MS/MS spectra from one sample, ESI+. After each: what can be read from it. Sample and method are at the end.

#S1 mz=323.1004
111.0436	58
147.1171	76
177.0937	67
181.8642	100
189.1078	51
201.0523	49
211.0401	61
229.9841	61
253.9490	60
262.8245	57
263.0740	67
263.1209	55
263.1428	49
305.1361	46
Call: Best ion formula, uncertain: C16H16N2NaO4+. This ion alone may not settle the call. Some main peaks are unassigned, so the spectrum may be mixed.

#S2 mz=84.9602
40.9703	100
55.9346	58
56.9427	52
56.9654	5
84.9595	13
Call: Reads as inorganic or metal-containing ion. (p = 0.80).

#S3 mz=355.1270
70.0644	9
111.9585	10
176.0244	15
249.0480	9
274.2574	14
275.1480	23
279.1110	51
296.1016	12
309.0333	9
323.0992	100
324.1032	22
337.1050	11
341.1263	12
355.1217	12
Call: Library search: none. Formula: undetermined. Losses from the precursor: CH4O to 323.0992.

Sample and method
Species: Homo sapiens
Acquired on: 6545 Q-TOF LC/MS
Study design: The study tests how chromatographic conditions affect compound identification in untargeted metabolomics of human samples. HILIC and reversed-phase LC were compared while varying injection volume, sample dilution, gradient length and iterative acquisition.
Dose: 30 uL injection
Title: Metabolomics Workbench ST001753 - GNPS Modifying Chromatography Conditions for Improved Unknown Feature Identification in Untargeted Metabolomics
